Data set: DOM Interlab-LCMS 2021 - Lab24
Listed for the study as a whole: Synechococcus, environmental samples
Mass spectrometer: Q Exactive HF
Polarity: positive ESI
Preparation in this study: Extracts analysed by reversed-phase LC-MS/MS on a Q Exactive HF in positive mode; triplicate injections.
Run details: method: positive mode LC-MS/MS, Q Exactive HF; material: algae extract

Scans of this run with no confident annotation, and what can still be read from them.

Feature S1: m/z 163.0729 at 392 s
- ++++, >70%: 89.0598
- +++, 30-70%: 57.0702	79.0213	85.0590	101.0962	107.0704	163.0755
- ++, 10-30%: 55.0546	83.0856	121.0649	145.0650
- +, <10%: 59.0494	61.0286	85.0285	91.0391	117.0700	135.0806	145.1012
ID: C10H11O2+; most likely C10H10O2 as [M+H]+. No structure assigned.

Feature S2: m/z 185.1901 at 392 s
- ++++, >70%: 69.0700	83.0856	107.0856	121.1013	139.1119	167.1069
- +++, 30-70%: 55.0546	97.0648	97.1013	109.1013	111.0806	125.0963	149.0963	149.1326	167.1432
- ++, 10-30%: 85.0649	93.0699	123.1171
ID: C12H25O+; most likely C12H24O as [M+H]+. No structure assigned.

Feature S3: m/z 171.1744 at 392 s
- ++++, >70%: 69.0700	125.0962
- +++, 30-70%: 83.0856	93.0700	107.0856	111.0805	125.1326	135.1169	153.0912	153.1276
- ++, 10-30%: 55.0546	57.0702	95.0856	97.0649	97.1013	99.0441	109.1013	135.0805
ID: C11H23O+; most likely C11H22O as [M+H]+. No structure assigned.

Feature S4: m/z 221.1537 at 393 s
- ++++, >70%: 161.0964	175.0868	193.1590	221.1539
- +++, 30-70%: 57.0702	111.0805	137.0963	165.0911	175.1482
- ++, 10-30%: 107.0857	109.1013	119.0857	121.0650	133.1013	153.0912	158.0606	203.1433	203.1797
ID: C14H21O2+; most likely C14H20O2 as [M+H]+. No structure assigned.
Assigned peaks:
  57.0702 C4H9+ (C10H12O2 lost)
  107.0857 C8H11+ (C6H10O2 lost)
  109.1013 C8H13+ (C6H8O2 lost)
  111.0805 C7H11O+ (C7H10O lost)
  119.0857 C9H11+ (C5H10O2 lost)
  121.0650 C8H9O+ (C6H12O lost)
  133.1013 C10H13+ (C4H8O2 lost)
  137.0963 C9H13O+ (C5H8O lost)
  153.0912 C9H13O2+ (C5H8 lost)
  161.0964 C11H13O+ (C3H8O lost)
  165.0911 C10H13O2+ (C4H8 lost)
  175.1482 C13H19+ (CH2O2 lost)
  193.1590 C13H21O+ (CO lost)
  203.1433 C14H19O+ (H2O lost)
  221.1539 C14H21O2+ (precursor)

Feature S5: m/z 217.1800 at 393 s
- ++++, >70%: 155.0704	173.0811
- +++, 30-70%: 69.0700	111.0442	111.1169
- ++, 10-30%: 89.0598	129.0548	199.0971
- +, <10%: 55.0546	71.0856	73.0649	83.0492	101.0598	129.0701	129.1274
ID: C12H25O3+; most likely C12H24O3 as [M+H]+. No structure assigned.

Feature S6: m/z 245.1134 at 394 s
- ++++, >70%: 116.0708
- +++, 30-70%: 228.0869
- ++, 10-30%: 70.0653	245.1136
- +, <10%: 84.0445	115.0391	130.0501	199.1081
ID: [M+H]+ of C10H16N2O5; best candidate, uncertain: gamma-Glutamylproline, NC(CCC(=O)N1CCCC1C(=O)O)C(=O)O. Likely class: Carboxylic acids and derivatives.
Assigned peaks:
  70.0653 C4H8N+ (C6H9NO5 lost)
  84.0445 C4H6NO+ (C6H11NO4 lost)
  115.0391 C5H7O3+ (C5H10N2O2 lost)
  116.0708 C5H10NO2+ (C5H7NO3 lost)
  130.0501 C5H8NO3+ (C5H9NO2 lost)
  199.1081 C9H15N2O3+ (CH2O2 lost)
  228.0869 C10H14NO5+ (NH3 lost)
  245.1136 C10H17N2O5+ (precursor)
Possible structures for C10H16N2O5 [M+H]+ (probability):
  gamma-Glutamylproline, NC(CCC(=O)N1CCCC1C(=O)O)C(=O)O (62%)
  Glu-Pro, NC(CCC(=O)O)C(=O)N1CCCC1C(=O)O (4%)
  not listed (34%)

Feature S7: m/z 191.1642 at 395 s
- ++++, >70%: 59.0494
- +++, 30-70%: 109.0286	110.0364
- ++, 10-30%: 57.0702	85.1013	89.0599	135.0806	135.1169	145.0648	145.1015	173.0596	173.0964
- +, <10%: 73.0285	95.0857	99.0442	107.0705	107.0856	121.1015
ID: C10H23O3+; most likely C10H22O3 as [M+H]+. No structure assigned.

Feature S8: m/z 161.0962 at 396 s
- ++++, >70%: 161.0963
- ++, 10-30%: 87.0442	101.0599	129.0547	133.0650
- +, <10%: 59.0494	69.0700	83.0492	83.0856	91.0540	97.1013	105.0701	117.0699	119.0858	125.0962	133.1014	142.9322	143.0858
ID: The ion is C11H13O+.

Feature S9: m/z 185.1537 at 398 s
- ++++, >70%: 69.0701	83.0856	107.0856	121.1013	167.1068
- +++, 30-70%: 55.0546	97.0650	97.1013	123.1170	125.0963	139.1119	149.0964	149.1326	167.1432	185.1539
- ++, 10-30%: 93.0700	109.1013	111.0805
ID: The ion is C11H21O2+.
Assigned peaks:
  55.0546 C4H7+ (C7H14O2 lost)
  69.0701 C5H9+ (C6H12O2 lost)
  83.0856 C6H11+ (C5H10O2 lost)
  93.0700 C7H9+ (C4H12O2 lost)
  97.0650 C6H9O+ (C5H12O lost)
  97.1013 C7H13+ (C4H8O2 lost)
  107.0856 C8H11+ (C3H10O2 lost)
  109.1013 C8H13+ (C3H8O2 lost)
  111.0805 C7H11O+ (C4H10O lost)
  123.1170 C9H15+ (C2H6O2 lost)
  125.0963 C8H13O+ (C3H8O lost)
  139.1119 C9H15O+ (C2H6O lost)
  149.1326 C11H17+ (2 H2O lost)
  167.1432 C11H19O+ (H2O lost)
  185.1539 C11H21O2+ (precursor)

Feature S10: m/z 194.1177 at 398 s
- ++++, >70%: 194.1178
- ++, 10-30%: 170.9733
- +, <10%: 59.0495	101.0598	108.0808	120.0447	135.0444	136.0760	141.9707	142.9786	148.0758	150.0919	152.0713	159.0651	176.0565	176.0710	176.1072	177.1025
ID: C11H16NO2+; most likely C11H15NO2 as [M+H]+. No structure assigned.

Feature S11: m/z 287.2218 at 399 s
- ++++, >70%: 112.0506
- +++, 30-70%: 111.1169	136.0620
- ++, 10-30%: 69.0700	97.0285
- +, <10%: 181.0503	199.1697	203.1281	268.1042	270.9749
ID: The ion is C16H31O4+. A better scan would help confirm this.

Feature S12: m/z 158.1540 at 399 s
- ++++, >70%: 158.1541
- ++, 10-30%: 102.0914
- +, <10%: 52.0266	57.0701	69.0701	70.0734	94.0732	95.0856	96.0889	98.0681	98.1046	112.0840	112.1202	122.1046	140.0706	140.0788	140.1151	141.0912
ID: C9H20NO+; most likely C9H19NO as [M+H]+. No structure assigned.

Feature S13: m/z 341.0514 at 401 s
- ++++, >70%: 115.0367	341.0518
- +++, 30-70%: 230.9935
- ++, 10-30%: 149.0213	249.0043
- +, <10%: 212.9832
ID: [M+Na]+ of C9H18O10S; a weak lead is O=S(=O)(O)CC1OC(OCC(O)CO)C(O)C(O)C1O or something close to it. Likely class: Glycerolipids.
Assigned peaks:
  115.0367 C3H8NaO3+
  249.0043 C6H10NaO7S+ (C3H8O3 lost)
  341.0518 C9H18NaO10S+ (precursor)
Possible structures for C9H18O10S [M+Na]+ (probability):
  O=S(=O)(O)CC1OC(OCC(O)CO)C(O)C(O)C1O (70%)
  O=S(=O)(O)CC1OC(OC(CO)CO)C(O)C(O)C1O (13%)
  not listed (17%)

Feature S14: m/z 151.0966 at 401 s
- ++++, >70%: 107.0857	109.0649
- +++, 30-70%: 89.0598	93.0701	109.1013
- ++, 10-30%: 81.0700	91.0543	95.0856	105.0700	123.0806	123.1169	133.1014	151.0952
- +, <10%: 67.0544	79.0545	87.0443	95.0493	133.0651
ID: C6H15O4+; most likely C6H14O4 as [M+H]+. No structure assigned. Some main peaks are unassigned, so the spectrum may be mixed.

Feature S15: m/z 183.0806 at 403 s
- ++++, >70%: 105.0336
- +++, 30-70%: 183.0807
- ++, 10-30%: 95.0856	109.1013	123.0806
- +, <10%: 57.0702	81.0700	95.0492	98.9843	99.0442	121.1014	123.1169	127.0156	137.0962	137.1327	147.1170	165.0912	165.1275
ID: [M+H]+ of C13H10O; a weak lead is Benzophenone, O=C(c1ccccc1)c1ccccc1 or something close to it.
Assigned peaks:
  105.0336 C7H5O+ (C6H6 lost)
  183.0807 C13H11O+ (precursor)
Possible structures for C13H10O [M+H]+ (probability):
  Benzophenone, O=C(c1ccccc1)c1ccccc1 (43%)
  not listed (57%)
